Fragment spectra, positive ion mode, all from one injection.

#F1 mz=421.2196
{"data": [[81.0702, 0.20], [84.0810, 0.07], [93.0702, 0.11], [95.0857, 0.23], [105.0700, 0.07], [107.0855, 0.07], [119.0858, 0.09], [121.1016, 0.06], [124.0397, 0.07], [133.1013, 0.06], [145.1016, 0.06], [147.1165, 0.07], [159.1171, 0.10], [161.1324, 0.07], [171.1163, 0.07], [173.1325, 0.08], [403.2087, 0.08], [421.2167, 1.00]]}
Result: Neutral losses: H2O to 403.2087. Low-mass fragments fit 173.1325 C13H17+, 171.1163 C13H15+, 161.1324 C12H17+, 159.1171 C12H15+, 147.1165 C11H15+, 145.1016 C11H13+, 133.1013 C10H13+, 124.0397 C6H6NO2+, 121.1016 C9H13+, 119.0858 C9H11+, 107.0855 C8H11+, 105.0700 C8H9+, 95.0857 C7H11+, 93.0702 C7H9+, 84.0810 C5H10N+, 81.0702 C6H9+. Possible markers: 84.0810 (lysine or pipecolate immonium). Tentative formulas, best first: C18H33N2O9+ 0.24. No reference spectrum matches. Retention time: 4.4 min.

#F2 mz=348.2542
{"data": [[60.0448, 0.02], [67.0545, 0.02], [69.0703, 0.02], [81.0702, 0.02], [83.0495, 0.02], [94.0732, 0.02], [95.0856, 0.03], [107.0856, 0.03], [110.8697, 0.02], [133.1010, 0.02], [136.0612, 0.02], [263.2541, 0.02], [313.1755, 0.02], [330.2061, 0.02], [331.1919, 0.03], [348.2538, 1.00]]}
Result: Ion formula C21H34NO3+; adduct and structure open. This scan alone may not settle the call. Confidence 0.91. Retention time: 4.3 min.
Peaks: 348.2538: C21H34NO3+ precursor | 133.1010: C10H13+ | 107.0856: C8H11+ | 95.0856: C7H11+ | 83.0495: C5H7O+ | 81.0702: C6H9+ | 69.0703: C5H9+ | 67.0545: C5H7+ | 60.0448: C2H6NO+

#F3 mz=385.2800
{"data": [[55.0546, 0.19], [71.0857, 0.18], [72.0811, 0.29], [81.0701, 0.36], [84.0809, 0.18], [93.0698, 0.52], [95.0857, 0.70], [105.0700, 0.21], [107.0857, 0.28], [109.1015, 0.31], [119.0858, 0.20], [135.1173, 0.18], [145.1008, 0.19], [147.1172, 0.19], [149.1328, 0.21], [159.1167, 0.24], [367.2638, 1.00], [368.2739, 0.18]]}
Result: Low-mass fragments fit 159.1167 C12H15+, 149.1328 C11H17+, 147.1172 C11H15+, 145.1008 C11H13+, 135.1173 C10H15+, 119.0858 C9H11+, 109.1015 C8H13+, 107.0857 C8H11+, 105.0700 C8H9+, 95.0857 C7H11+, 93.0698 C7H9+, 84.0809 C5H10N+, 81.0701 C6H9+, 72.0811 C4H10N+, 71.0857 C5H11+, 55.0546 C4H7+. Possible markers: 84.0809 (lysine or pipecolate immonium). No formula scored well. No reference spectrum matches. Retention time: 4.4 min.

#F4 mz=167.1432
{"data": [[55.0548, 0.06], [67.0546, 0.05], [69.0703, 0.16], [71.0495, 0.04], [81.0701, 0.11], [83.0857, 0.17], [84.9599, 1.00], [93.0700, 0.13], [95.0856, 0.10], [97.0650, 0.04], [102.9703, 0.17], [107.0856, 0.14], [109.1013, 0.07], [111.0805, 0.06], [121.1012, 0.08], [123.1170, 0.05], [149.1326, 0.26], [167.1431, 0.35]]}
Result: Ion formula C11H19O+; adduct and structure open. Retention time: 4.4 min.

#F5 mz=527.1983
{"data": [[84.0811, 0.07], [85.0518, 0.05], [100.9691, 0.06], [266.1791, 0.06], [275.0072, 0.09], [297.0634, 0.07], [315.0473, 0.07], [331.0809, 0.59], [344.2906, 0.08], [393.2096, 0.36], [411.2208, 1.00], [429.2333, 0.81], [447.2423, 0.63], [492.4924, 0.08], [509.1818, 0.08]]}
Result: Neutral losses: SO3 to 447.2423. Low-mass fragments fit 84.0811 C5H10N+. No formula scored well. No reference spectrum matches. Retention time: 4.3 min.

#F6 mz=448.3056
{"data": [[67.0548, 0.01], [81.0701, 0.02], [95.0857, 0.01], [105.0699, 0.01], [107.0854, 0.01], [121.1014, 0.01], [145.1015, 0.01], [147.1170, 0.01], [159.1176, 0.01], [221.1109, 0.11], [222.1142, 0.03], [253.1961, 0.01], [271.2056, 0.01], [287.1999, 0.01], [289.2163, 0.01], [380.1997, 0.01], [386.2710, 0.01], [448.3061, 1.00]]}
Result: Best ion formula, uncertain: C26H42NO5+. Retention time: 4.4 min.

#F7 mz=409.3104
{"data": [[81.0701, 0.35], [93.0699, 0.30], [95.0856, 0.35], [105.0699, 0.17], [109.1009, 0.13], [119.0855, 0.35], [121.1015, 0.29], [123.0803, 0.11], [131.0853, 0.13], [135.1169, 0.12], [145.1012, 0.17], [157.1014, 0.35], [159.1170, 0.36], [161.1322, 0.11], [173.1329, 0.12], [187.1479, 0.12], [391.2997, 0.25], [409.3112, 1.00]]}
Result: Neutral losses: H2O to 391.2997. Low-mass fragments fit 173.1329 C13H17+, 161.1322 C12H17+, 159.1170 C12H15+, 157.1014 C12H13+, 145.1012 C11H13+, 135.1169 C10H15+, 131.0853 C10H11+, 123.0803 C8H11O+, 121.1015 C9H13+, 119.0855 C9H11+, 109.1009 C8H13+, 105.0699 C8H9+, 95.0856 C7H11+, 93.0699 C7H9+, 81.0701 C6H9+. No formula scored well. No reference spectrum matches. Retention time: 4.5 min.

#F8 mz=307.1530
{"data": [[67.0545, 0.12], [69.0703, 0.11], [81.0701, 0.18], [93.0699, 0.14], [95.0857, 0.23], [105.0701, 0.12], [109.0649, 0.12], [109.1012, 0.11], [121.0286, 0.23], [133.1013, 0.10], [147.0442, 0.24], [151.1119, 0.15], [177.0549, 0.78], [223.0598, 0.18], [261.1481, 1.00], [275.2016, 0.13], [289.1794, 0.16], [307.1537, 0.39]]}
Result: Best ion formula, uncertain: C17H23O5+. This scan alone may not settle the call. Confidence 0.89. Retention time: 4.4 min.
Peaks: 307.1537: C17H23O5+ precursor | 261.1481: C16H21O3+ | 223.0598: C11H11O5+ | 177.0549: C10H9O3+ | 151.1119: C10H15O+ | 147.0442: C9H7O2+ | 133.1013: C10H13+ | 121.0286: C7H5O2+ | 109.1012: C8H13+ | 109.0649: C7H9O+ | 105.0701: C8H9+ | 95.0857: C7H11+ | 93.0699: C7H9+ | 81.0701: C6H9+ | 69.0703: C5H9+ | 67.0545: C5H7+

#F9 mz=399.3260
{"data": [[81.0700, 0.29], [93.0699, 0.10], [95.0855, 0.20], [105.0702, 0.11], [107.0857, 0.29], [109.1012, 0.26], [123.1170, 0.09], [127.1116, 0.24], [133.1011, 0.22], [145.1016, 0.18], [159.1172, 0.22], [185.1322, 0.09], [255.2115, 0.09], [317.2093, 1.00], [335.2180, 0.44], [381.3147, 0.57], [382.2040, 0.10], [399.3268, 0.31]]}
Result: Ion formula C27H43O2+; adduct and structure open. Confidence 1.00. Retention time: 4.4 min.
Chance of each structure for C27H44O3 [M+H-H2O]+: Secalciferol, C=C1CCC(O)CC1=CC=C1CCCC2(C)C1CCC2C(C)CCC(O)C(C)(C)O: 11% | something else: 89%
Peaks: 399.3268: C27H43O2+ precursor | 381.3147: C27H41O+ | 255.2115: C19H27+ | 185.1322: C14H17+ | 159.1172: C12H15+ | 145.1016: C11H13+ | 133.1011: C10H13+ | 127.1116: C8H15O+ | 123.1170: C9H15+ | 109.1012: C8H13+ | 107.0857: C8H11+ | 105.0702: C8H9+ | 95.0855: C7H11+ | 93.0699: C7H9+ | 81.0700: C6H9+

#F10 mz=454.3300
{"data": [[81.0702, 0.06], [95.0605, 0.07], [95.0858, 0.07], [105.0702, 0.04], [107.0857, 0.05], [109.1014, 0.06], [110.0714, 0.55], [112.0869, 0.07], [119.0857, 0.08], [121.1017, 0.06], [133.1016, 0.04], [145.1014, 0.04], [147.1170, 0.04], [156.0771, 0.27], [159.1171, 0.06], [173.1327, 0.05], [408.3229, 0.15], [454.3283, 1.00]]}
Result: Low-mass fragments fit 173.1327 C13H17+, 159.1171 C12H15+, 156.0771 C6H10N3O2+, 147.1170 C11H15+, 145.1014 C11H13+, 133.1016 C10H13+, 121.1017 C9H13+, 119.0857 C9H11+, 112.0869 C5H10N3+, 110.0714 C5H8N3+, 109.1014 C8H13+, 107.0857 C8H11+, 105.0702 C8H9+, 95.0858 C7H11+, 95.0605 C5H7N2+, 81.0702 C6H9+. Possible markers: 110.0714 (histidine immonium). No formula scored well. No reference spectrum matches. Retention time: 4.4 min.

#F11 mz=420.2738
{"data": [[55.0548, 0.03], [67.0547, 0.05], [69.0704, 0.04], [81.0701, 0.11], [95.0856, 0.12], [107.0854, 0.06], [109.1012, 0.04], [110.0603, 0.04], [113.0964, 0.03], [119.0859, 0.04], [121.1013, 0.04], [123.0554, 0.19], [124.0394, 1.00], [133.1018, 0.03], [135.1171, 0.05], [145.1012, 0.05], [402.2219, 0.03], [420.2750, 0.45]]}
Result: Tentative formulas, best first: C24H38NO5+ 0.69. Under C24H38NO5+: main product ions: 145.1012 C11H13+, 135.1171 C10H15+, 119.0859 C9H11+, 107.0854 C8H11+, 95.0856 C7H11+, 81.0701 C6H9+, 69.0704 C5H9+, 67.0547 C5H7+. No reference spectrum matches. Retention time: 4.5 min.

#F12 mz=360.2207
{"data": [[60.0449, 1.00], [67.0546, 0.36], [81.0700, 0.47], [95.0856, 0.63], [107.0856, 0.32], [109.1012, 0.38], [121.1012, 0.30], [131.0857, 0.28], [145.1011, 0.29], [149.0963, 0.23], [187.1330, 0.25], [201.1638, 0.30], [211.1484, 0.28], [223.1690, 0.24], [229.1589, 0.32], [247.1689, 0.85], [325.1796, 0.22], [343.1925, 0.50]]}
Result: Best ion formula, uncertain: C18H34NO4S+. Confidence 0.74. Retention time: 4.3 min.
Peaks: 343.1925: C18H31O4S+ | 247.1689: C16H23O2+ | 229.1589: C16H21O+ | 223.1690: C14H23O2+ | 211.1484: C16H19+ | 201.1638: C15H21+ | 187.1330: C10H19O3+ | 149.0963: C10H13O+ | 145.1011: C11H13+ | 131.0857: C10H11+ | 121.1012: C9H13+ | 109.1012: C8H13+ | 107.0856: C8H11+ | 95.0856: C7H11+ | 81.0700: C6H9+ | 67.0546: C5H7+ | 60.0449: C2H6NO+

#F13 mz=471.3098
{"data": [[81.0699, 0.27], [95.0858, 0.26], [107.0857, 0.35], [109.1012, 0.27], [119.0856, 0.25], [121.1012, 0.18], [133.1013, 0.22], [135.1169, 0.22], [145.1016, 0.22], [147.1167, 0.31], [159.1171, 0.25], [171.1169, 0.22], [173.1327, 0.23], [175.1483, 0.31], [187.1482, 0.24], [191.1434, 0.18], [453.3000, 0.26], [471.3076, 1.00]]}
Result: Neutral losses: H2O to 453.3000. Low-mass fragments fit 173.1327 C13H17+, 171.1169 C13H15+, 159.1171 C12H15+, 147.1167 C11H15+, 145.1016 C11H13+, 135.1169 C10H15+, 133.1013 C10H13+, 121.1012 C9H13+, 119.0856 C9H11+, 109.1012 C8H13+, 107.0857 C8H11+, 95.0858 C7H11+, 81.0699 C6H9+. No formula scored well. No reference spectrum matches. Retention time: 4.5 min.

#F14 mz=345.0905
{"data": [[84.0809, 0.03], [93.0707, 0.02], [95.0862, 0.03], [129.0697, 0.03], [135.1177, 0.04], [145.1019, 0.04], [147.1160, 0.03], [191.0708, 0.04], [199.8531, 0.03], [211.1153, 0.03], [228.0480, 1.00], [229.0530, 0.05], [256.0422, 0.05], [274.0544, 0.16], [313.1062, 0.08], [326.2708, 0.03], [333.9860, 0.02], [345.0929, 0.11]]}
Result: C17H17N2O4S+; most likely C17H16N2O4S as [M+H]+. No structure assigned. This scan alone may not settle the call. Confidence 0.74. Retention time: 4.4 min.
Peaks: 345.0929: C17H17N2O4S+ precursor | 274.0544: C14H12NO3S+ | 256.0422: C14H10NO2S+ | 228.0480: C13H10NOS+

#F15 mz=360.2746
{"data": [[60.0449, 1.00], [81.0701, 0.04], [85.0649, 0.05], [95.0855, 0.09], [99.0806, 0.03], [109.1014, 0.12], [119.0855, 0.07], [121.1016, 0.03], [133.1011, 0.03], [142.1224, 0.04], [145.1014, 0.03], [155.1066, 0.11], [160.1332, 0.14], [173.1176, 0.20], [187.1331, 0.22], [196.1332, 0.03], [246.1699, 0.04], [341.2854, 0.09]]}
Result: C19H38NO5+; most likely C19H37NO5 as [M+H]+. No structure assigned. Confidence 0.79. Retention time: 4.4 min.
Peaks: 187.1331: C10H19O3+ | 173.1176: C9H17O3+ | 160.1332: C8H18NO2+ | 155.1066: C9H15O2+ | 142.1224: C8H16NO+ | 119.0855: C9H11+ | 109.1014: C8H13+ | 95.0855: C7H11+ | 85.0649: C5H9O+ | 81.0701: C6H9+ | 60.0449: C2H6NO+

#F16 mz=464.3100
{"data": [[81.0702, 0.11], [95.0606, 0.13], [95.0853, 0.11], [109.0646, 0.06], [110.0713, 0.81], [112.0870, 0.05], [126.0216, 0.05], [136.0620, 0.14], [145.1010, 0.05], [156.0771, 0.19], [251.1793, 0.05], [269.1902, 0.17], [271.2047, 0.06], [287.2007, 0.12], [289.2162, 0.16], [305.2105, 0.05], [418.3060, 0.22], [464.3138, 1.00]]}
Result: Best ion formula, uncertain: C25H42N3O5+. This scan alone may not settle the call. Confidence 0.86. Retention time: 4.4 min.
Peaks: 464.3138: C25H42N3O5+ precursor | 418.3060: C24H40N3O3+ | 305.2105: C19H29O3+ | 289.2162: C19H29O2+ | 287.2007: C19H27O2+ | 269.1902: C19H25O+ | 251.1793: C19H23+ | 156.0771: C6H10N3O2+ | 145.1010: C11H13+ | 112.0870: C5H10N3+ | 110.0713: C5H8N3+ | 109.0646: C7H9O+ | 95.0853: C7H11+ | 95.0606: C5H7N2+ | 81.0702: C6H9+

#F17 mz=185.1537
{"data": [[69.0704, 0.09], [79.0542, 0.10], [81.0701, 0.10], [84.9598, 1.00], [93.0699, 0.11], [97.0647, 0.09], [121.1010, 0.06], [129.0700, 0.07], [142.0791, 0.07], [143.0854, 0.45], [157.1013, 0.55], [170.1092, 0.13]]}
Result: C11H21O2+; most likely C11H20O2 as [M+H]+. No structure assigned. Some main peaks are unassigned, so the spectrum may be mixed. Retention time: 4.4 min.

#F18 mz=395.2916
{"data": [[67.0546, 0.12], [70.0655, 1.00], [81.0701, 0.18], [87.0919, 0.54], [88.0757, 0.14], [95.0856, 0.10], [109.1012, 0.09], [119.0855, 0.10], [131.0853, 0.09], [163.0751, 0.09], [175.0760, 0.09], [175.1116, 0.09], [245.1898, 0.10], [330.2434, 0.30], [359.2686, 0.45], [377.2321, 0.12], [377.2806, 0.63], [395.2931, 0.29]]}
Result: C22H39N2O4+; most likely C22H38N2O4 as [M+H]+. No structure assigned. Confidence 0.83. Retention time: 4.5 min.
Peaks: 395.2931: C22H39N2O4+ precursor | 377.2806: C22H37N2O3+ | 359.2686: C22H35N2O2+ | 330.2434: C21H32NO2+ | 245.1898: C17H25O+ | 175.1116: C12H15O+ | 175.0760: C11H11O2+ | 163.0751: C10H11O2+ | 131.0853: C10H11+ | 119.0855: C9H11+ | 109.1012: C8H13+ | 95.0856: C7H11+ | 88.0757: C4H10NO+ | 87.0919: C4H11N2+ | 81.0701: C6H9+ | 70.0655: C4H8N+ | 67.0546: C5H7+

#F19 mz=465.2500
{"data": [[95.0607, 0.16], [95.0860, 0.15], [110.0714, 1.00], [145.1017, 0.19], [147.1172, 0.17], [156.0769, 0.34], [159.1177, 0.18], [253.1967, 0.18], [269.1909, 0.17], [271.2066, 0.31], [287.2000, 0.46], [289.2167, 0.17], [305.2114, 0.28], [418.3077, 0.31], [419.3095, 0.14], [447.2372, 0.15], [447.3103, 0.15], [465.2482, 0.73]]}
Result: Low-mass fragments fit 156.0769 C6H10N3O2+, 147.1172 C11H15+, 145.1017 C11H13+, 110.0714 C5H8N3+, 95.0860 C7H11+, 95.0607 C5H7N2+. Possible markers: 110.0714 (histidine immonium). Tentative formulas, best first: C26H33N4O4+ 0.27. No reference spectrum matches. Retention time: 4.4 min.

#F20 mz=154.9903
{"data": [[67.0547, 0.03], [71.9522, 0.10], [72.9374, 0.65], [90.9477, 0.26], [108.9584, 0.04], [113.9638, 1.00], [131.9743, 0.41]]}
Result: Reads as inorganic or metal-containing ion. Confidence 0.80. Retention time: 4.5 min.

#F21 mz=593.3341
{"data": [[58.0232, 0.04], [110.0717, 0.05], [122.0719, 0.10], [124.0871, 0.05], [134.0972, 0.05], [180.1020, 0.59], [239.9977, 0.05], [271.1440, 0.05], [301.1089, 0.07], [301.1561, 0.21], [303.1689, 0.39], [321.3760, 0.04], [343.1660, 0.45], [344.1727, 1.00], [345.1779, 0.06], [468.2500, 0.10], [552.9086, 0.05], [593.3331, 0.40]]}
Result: Tentatively Urobilinogen, CCC1=C(C)C(Cc2[nH]c(Cc3[nH]c(CC4NC(=O)C(C)=C4CC)c(C)c3CCC(=O)O)c(CCC(=O)O)c2C)NC1=O (C33H44N4O6, [M+H]+). Confidence 0.58. Retention time: 4.3 min.
Chance of each structure for C33H44N4O6 [M+H]+: Urobilinogen, CCC1=C(C)C(Cc2[nH]c(Cc3[nH]c(CC4NC(=O)C(C)=C4CC)c(C)c3CCC(=O)O)c(CCC(=O)O)c2C)NC1=O: 58% | CCC=C(C)C(Cc1[nH]c(C=C2N=C(CC3NC(=O)C(C)=C3CC)C(C)=C2CCC(=O)O)c(CCC(=O)O)c1C)NC=O: 5% | something else: 37%
Peaks: 593.3331: C33H45N4O6+ precursor | 468.2500: C26H34N3O5+ | 344.1727: C19H24N2O4+• | 343.1660: C19H23N2O4+ | 301.1561: C17H21N2O3+ | 301.1089: C18H13N4O+ | 271.1440: C16H19N2O2+ | 180.1020: C10H14NO2+ | 134.0972: C9H12N+ | 124.0871: C6H10N3+ | 122.0719: C6H8N3+ | 110.0717: C5H8N3+

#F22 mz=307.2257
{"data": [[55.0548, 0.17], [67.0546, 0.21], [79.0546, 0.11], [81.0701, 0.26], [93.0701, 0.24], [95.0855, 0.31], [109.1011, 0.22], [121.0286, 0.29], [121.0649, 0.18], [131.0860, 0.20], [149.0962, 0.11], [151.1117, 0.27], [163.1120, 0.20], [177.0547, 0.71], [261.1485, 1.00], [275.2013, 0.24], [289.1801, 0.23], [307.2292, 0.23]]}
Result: Ion formula C19H31O3+; adduct and structure open. Confidence 0.90. Retention time: 4.4 min.
Peaks: 307.2292: C19H31O3+ precursor | 275.2013: C18H27O2+ | 163.1120: C11H15O+ | 151.1117: C10H15O+ | 149.0962: C10H13O+ | 131.0860: C10H11+ | 121.0649: C8H9O+ | 121.0286: C7H5O2+ | 109.1011: C8H13+ | 95.0855: C7H11+ | 93.0701: C7H9+ | 81.0701: C6H9+ | 79.0546: C6H7+ | 67.0546: C5H7+ | 55.0548: C4H7+

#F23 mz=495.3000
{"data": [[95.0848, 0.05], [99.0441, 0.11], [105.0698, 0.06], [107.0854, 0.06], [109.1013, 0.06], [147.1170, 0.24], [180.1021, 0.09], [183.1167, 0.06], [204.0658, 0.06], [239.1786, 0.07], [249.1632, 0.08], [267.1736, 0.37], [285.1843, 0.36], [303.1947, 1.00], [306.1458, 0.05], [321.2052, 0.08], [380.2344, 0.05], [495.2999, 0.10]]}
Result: Low-mass fragments fit 147.1170 C11H15+, 109.1013 C8H13+, 107.0854 C8H11+, 105.0698 C8H9+, 99.0441 C5H7O2+. Tentative formulas, best first: C25H43N4O4S+ 0.14. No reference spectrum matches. Retention time: 4.3 min.

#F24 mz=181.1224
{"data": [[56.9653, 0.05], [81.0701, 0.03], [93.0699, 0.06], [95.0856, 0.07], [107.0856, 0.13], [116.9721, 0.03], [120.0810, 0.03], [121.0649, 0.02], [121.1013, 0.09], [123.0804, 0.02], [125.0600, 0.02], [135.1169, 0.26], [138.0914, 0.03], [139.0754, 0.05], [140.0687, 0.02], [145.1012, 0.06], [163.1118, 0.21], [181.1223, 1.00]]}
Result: Neutral losses: H2O to 163.1118, 2 H2O to 145.1012, CH2O2 to 135.1169, C2H4O2 to 121.1013. Tentative formulas, best first: C11H17O2+ 0.95. Under C11H17O2+: main product ions: 163.1118 C11H15O+, 145.1012 C11H13+, 139.0754 C8H11O2+, 135.1169 C10H15+, 125.0600 C7H9O2+, 123.0804 C8H11O+, 121.1013 C9H13+, 121.0649 C8H9O+, 107.0856 C8H11+, 95.0856 C7H11+, 93.0699 C7H9+, 81.0701 C6H9+. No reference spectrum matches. Retention time: 4.4 min.

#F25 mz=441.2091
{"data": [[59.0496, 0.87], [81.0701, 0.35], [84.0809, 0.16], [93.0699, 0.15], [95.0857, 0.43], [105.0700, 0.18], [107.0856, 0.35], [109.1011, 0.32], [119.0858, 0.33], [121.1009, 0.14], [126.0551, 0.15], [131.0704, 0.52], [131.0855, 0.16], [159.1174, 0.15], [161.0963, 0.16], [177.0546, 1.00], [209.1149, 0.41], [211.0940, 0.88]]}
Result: Low-mass fragments fit 159.1174 C12H15+, 131.0855 C10H11+, 131.0704 C6H11O3+, 126.0551 C6H8NO2+, 121.1009 C9H13+, 119.0858 C9H11+, 109.1011 C8H13+, 107.0856 C8H11+, 105.0700 C8H9+, 95.0857 C7H11+, 93.0699 C7H9+, 84.0809 C5H10N+, 81.0701 C6H9+, 59.0496 C3H7O+. Possible markers: 84.0809 (lysine or pipecolate immonium). No formula scored well. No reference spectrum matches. Retention time: 4.3 min.

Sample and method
Organism or sample type: Mus musculus
Mass spectrometer: Q Exactive
Preparation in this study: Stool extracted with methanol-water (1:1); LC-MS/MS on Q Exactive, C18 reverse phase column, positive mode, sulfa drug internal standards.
Sample: strain: C57BL/6N; extract: methanol-water (1:1); latitude and longitude as deposited: 42.06 N, 87.67 W; method: C18 reverse phase, positive mode, Q Exactive; treatment: MV; time: surgery; sleep: sleep deprivation; material: stool
Title: ONR Primary - Stool
Keywords: sleep, GNPS, ONR, Stool, Metabolomics
MassIVE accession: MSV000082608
